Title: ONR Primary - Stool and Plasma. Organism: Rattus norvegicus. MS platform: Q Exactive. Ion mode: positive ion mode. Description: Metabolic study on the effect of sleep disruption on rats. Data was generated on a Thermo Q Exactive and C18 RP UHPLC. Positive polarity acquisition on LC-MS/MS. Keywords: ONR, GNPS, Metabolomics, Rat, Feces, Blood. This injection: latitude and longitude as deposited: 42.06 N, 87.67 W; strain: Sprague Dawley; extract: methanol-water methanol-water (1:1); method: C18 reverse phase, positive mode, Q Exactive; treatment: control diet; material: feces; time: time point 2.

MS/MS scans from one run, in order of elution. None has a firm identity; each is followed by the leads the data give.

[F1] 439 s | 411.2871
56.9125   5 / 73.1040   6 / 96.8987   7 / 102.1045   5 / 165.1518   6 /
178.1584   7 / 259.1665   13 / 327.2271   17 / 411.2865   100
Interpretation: Tentative composition C25H40NaO3+. This scan alone may not settle the call.

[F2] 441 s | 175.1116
119.0860   13 C9H11+ loss of C3H4O / 133.1012   4 C10H13+ loss of C2H2O / 133.9287   5 / 147.1168   9 C11H15+ loss of CO / 151.9400   21 /
160.0886   11 C11H12O+• / 169.9499   7 / 175.1117   100 precursor
Interpretation: The ion is C12H15O+. Confidence 0.99.

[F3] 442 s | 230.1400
50.0428   3 / 124.0870   5 C6H10N3+ loss of C6H6N2 / 148.0867   11 C8H10N3+ loss of C4H6N2 / 151.0753   14 / 189.1135   7 C10H13N4+ loss of C2H3N /
230.1400   100 precursor
Interpretation: The ion is C12H16N5+. This scan alone may not settle the call. Confidence 0.90.
